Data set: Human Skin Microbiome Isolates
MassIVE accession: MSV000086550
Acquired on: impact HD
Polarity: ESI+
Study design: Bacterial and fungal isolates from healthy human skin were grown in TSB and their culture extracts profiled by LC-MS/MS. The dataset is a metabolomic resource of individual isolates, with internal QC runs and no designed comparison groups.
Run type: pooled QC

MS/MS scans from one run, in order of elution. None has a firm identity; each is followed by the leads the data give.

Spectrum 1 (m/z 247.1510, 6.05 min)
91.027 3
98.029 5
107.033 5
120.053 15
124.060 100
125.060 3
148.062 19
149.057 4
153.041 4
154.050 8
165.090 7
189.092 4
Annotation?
No confident formula. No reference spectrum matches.

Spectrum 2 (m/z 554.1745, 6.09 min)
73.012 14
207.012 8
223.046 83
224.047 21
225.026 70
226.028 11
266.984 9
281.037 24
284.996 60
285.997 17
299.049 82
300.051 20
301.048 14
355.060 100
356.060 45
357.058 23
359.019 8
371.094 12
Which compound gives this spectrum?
No confident formula. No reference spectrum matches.

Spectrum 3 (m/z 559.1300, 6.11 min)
223.047 14 C6H9ClN6Na+
224.047 6
225.028 13
226.029 8
227.022 6
268.981 4
283.036 4
284.998 9
285.996 5
286.995 11
299.048 13
300.049 8
301.046 14
355.061 6
356.061 10
357.058 17
358.054 6 C21H12NO3S+
559.131 100 C26H25ClN6NaO3S+ (precursor)
What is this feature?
Best ion formula, uncertain: C26H25ClN6NaO3S+. This scan alone may not settle the call.
Candidates for C26H25ClN6O3S [M+Na]+, with the chance of each: N#CCCN(C1CCCC1)S(=O)(=O)c1ccc(Nc2ncc3c(n2)-c2ccc(Cl)cc2NC(=O)C3)cc1 8%; [C-]#[N+]CCN(C1CCCC1)S(=O)(=O)c1ccc(Nc2ncc3c(n2)-c2ccc(Cl)cc2NC(=O)C3)cc1 3%; none of these 89%

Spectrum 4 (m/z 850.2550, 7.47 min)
223.045 16 C7H11O8+
225.027 9
281.038 11
284.997 18 C6H7NO12+•
297.070 9
299.050 40
300.053 10
355.060 100
356.061 34
357.058 21
359.020 29
360.019 14 C12H10NO12+
361.014 9
371.092 34 C23H15O5+
372.092 13 C15H18NO10+
429.083 19 C24H15NO7+•
430.083 11 C13H20NO15+
445.116 13 C25H19NO7+•
What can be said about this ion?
Best ion formula, uncertain: C42H44NO18+. This ion alone may not settle the call.

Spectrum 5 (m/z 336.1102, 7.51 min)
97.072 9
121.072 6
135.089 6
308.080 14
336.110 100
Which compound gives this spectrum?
Best ion formula, uncertain: C17H14N5O3+. This scan alone may not settle the call.

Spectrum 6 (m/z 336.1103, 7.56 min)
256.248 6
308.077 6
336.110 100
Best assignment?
Best ion formula, uncertain: C17H14N5O3+. This scan alone may not settle the call.

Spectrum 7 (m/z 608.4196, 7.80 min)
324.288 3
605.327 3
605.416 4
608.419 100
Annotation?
Best ion formula, uncertain: C31H64NO6P2+. This scan alone may not settle the call.

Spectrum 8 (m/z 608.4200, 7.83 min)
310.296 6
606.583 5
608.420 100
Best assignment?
Best ion formula, uncertain: C31H64NO6P2+. This scan alone may not settle the call.

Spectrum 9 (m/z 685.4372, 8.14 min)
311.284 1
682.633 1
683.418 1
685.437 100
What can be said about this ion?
Best ion formula, uncertain: C42H63NaO4P+. This ion alone may not settle the call.

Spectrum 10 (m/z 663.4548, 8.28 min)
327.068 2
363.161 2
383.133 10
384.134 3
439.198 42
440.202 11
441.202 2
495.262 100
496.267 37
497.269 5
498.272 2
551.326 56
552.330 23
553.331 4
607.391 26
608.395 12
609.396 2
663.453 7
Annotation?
Composition C42H64O4P+; not identified further. This scan alone may not settle the call.

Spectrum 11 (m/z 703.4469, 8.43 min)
132.967 4
194.985 11
439.198 16
440.202 4
495.261 100
496.270 5
551.325 95 C32H49NaO4P+ (C10H16O lost)
552.333 9
607.390 80
608.390 9
663.454 54 C42H64O4P+ (HNaO lost)
700.441 4
701.403 13
Identity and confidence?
Best ion formula, uncertain: C42H65NaO5P+.

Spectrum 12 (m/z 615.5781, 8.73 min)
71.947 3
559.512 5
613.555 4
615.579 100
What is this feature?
Reads as inorganic or metal-containing ion. This scan alone may not settle the call.

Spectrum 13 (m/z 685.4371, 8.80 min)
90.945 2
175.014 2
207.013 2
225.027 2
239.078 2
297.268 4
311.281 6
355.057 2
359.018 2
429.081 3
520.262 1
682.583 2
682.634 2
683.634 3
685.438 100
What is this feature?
Best ion formula, uncertain: C42H63NaO4P+. This ion alone may not settle the call.

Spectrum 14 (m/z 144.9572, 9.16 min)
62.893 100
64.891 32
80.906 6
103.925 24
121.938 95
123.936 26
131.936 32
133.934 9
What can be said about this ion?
Reads as inorganic or metal-containing ion.

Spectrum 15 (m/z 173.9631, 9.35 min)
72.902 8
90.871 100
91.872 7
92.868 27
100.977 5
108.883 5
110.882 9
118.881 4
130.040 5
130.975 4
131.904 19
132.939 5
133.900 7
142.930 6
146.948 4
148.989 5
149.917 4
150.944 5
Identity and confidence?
Reads as inorganic or metal-containing ion.

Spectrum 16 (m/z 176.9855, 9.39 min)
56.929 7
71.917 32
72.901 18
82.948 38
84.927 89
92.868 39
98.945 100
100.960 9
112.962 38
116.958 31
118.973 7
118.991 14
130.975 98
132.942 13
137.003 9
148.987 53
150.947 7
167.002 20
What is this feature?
Reads as inorganic or metal-containing ion.

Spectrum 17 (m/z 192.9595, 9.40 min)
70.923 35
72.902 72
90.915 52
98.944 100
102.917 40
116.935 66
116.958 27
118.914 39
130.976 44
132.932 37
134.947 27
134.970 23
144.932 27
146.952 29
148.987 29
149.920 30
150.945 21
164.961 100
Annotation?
Reads as inorganic or metal-containing ion.

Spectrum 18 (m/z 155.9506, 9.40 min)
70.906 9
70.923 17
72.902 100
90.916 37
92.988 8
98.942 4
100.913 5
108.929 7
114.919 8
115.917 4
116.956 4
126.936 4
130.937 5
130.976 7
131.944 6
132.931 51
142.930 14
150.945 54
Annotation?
Reads as inorganic or metal-containing ion.

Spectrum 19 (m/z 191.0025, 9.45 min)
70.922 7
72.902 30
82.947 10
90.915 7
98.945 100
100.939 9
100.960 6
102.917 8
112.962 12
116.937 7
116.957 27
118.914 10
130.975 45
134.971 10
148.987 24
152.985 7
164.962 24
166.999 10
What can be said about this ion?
Reads as inorganic or metal-containing ion.

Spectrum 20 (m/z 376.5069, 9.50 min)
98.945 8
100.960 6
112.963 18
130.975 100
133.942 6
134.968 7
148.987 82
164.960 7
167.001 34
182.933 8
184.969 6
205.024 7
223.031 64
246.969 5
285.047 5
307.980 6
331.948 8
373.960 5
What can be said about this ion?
Reads as inorganic or metal-containing ion. This scan alone may not settle the call.

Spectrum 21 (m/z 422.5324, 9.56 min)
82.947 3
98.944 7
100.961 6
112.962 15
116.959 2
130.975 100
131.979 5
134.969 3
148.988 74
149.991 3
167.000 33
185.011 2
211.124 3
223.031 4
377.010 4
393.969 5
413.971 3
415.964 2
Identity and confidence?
Reads as inorganic or metal-containing ion.

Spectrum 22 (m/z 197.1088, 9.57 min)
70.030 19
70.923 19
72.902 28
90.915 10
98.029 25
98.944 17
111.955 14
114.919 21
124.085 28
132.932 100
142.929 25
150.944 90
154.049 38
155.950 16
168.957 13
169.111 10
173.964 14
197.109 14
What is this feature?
Reads as inorganic or metal-containing ion. This scan alone may not settle the call.

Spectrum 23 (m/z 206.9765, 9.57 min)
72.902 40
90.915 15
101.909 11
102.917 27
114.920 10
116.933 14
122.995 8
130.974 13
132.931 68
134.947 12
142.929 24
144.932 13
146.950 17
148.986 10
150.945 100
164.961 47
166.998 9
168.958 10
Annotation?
Reads as inorganic or metal-containing ion.

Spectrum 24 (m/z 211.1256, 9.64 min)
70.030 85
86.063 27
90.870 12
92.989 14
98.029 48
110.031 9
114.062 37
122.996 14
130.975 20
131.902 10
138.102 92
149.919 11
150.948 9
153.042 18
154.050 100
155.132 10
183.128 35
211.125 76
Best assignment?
No confident formula. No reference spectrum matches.

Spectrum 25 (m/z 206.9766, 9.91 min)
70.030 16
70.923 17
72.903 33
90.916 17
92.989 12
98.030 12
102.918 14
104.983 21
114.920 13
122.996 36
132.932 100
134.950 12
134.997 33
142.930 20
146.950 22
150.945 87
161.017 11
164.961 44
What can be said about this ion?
Reads as inorganic or metal-containing ion.
